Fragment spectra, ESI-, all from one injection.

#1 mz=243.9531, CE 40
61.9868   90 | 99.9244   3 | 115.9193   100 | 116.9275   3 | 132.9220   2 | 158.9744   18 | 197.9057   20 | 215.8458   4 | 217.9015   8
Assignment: Reads as inorganic or metal-containing ion. Estimated probability 0.80. The spectrum may be mixed. RT = 840 s

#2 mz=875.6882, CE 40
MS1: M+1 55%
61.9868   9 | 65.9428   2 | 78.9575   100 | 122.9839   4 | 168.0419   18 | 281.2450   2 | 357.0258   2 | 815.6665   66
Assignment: Ion formula probably C48H96N2O9P-. Much of the strong signal is not assigned to this ion. RT = 835 s

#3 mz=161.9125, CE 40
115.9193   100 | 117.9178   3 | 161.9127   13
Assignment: Reads as inorganic or metal-containing ion. Estimated probability 0.80. RT = 840 s

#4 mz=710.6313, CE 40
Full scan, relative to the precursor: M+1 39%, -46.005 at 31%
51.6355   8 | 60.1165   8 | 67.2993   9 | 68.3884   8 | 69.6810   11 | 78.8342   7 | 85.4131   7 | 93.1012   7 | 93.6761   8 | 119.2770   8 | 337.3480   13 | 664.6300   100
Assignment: The ion is C43H84NO6-. RT = 876 s

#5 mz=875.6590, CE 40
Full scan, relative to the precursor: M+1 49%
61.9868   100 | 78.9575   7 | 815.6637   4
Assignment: The ion is C48H93NO10P-. The selected precursor is its M+1 isotope peak. RT = 832 s

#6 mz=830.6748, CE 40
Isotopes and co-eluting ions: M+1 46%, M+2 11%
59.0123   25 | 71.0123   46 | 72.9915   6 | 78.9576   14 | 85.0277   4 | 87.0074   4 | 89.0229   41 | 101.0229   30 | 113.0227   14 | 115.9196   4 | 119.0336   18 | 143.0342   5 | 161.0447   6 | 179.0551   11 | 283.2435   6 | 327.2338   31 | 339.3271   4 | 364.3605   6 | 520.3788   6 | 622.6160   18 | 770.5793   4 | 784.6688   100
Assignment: The ion is C47H92NO10-. RT = 836 s

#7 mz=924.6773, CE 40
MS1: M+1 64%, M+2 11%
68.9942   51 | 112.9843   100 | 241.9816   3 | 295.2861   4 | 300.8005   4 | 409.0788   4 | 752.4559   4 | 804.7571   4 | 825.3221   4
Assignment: The ion is C50H95NNaO12-. Another ion of the same compound would help confirm this. RT = 857 s

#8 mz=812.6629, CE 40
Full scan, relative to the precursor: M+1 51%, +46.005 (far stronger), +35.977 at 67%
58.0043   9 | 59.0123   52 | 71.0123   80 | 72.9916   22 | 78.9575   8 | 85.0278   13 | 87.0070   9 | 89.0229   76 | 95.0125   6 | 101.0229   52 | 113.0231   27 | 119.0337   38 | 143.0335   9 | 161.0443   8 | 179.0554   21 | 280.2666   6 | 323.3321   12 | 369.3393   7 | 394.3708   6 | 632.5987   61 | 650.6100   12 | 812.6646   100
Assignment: The ion is C47H90NO9-. RT = 831 s

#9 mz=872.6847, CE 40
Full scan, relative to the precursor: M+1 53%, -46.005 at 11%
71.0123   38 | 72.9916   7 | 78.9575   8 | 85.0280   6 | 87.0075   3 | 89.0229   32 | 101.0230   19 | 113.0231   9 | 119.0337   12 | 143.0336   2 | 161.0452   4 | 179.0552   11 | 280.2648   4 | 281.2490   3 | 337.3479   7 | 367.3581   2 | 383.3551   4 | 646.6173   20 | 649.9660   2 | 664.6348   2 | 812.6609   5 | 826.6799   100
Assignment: The ion is C49H94NO11-. RT = 846 s

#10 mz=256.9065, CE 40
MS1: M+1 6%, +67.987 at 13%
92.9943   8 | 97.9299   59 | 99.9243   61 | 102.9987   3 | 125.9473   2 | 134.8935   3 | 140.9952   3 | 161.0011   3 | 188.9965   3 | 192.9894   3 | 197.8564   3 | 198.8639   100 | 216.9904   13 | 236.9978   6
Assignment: Reads as inorganic or metal-containing ion. Estimated probability 0.80. RT = 869 s

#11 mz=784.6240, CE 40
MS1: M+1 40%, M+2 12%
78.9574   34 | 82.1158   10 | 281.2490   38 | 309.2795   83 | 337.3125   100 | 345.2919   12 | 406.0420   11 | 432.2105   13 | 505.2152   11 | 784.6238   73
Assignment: The ion is C45H87NO7P-. RT = 875 s

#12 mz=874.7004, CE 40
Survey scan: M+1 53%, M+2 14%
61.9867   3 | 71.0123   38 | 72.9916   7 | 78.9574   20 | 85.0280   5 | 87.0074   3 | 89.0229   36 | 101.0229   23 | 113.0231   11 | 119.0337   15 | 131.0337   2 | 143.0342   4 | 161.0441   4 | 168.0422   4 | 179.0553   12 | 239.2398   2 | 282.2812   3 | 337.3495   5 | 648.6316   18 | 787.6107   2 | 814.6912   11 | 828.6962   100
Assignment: The ion is C49H96NO11-. RT = 862 s

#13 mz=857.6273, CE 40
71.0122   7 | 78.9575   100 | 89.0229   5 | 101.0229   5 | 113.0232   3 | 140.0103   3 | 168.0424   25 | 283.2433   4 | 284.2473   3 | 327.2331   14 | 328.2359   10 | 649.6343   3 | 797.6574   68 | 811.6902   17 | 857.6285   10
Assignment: The ion is C51H87NO7P-. The selected precursor is its M+1 isotope peak. The spectrum may be mixed. RT = 832 s

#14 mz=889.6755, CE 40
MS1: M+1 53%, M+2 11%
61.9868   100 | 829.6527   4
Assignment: Ion formula probably C49H95NO10P-. The selected precursor is its M+1 isotope peak. RT = 847 s

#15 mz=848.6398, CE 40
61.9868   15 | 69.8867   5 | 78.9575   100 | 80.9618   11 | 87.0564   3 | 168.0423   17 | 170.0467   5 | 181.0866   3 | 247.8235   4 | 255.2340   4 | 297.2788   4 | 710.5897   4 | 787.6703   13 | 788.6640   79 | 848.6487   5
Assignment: Ion formula probably C46H91NO10P-. Much of the strong signal is not assigned to this ion. The spectrum may be mixed. RT = 833 s

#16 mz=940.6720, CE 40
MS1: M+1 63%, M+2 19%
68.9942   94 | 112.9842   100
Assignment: The ion is C50H95NNaO13-. Another ion of the same compound would help confirm this. RT = 848 s

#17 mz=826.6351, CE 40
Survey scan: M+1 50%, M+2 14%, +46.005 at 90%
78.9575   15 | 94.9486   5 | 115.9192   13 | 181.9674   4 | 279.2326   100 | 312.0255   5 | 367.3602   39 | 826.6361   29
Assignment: Likely formula C47H90NO8P ([M-H]-, ion C47H89NO8P-). This scan alone may not settle the call. Estimated probability 0.93. RT = 866 s.
Assigned peaks: 279.2326 C18H31O2- | 826.6361 precursor

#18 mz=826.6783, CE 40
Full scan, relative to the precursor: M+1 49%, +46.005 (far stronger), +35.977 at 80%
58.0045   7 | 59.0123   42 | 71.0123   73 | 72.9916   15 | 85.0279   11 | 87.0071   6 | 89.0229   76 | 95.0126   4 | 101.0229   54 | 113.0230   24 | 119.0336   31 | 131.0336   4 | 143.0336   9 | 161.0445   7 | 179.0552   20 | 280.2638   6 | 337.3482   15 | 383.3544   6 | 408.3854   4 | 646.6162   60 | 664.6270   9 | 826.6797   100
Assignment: The ion is C48H92NO9-. Another ion of the same compound would help confirm this. RT = 848 s

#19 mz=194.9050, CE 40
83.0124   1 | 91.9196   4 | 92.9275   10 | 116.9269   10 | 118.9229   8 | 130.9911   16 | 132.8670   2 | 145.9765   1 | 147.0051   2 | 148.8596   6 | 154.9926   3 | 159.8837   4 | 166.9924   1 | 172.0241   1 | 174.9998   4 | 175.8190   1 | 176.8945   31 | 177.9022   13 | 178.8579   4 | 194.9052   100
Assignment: Reads as inorganic or metal-containing ion. Estimated probability 0.65. RT = 958 s

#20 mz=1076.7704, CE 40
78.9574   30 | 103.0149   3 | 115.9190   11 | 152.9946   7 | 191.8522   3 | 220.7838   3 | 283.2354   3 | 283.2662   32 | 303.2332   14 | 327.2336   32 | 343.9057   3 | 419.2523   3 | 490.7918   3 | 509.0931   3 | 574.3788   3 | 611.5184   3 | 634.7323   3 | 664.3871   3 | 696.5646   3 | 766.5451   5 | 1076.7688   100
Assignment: Likely formula C65H108NO9P ([M-H]-, ion C65H107NO9P-). RT = 855 s

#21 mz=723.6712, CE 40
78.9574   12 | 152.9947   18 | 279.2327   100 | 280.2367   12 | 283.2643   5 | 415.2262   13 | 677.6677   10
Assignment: Ion formula probably C45H88NO5-. The selected precursor is its M+1 isotope peak. Estimated probability 0.88. The spectrum may be mixed. RT = 920 s

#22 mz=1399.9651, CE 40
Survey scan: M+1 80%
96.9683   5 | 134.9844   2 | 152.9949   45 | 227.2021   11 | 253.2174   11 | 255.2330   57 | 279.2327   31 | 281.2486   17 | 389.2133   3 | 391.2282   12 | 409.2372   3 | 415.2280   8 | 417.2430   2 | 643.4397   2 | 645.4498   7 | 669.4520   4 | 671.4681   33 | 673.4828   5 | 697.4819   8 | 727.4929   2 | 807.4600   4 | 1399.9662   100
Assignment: Tentatively the lipid CL 68:4 (C77H142O17P2, [M-H]-). Estimated probability 0.56. RT = 947 s.
Assigned peaks: 152.9949 C3H6O5P- | 227.2021 C14H27O2- | 253.2174 C16H29O2- | 255.2330 C16H31O2- | 279.2327 C18H31O2- | 281.2486 C18H33O2- | 391.2282 C26H31O3- | 409.2372 C26H33O4- | 415.2280 C28H31O3- | 417.2430 C28H33O3- | 1399.9662 precursor

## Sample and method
Source: Mus musculus
MS platform: Thermo Q Exactive Plus Orbitrap
Preparation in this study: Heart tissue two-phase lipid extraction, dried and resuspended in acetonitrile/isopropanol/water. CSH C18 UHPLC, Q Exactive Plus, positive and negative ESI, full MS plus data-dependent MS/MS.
Sample metadata: treatment: sham surgery (control); genotype: Fgf21 floxed control (wild type); material: heart; time: 2 weeks post-surgery; method: negative ion mode, reversed phase C18
Data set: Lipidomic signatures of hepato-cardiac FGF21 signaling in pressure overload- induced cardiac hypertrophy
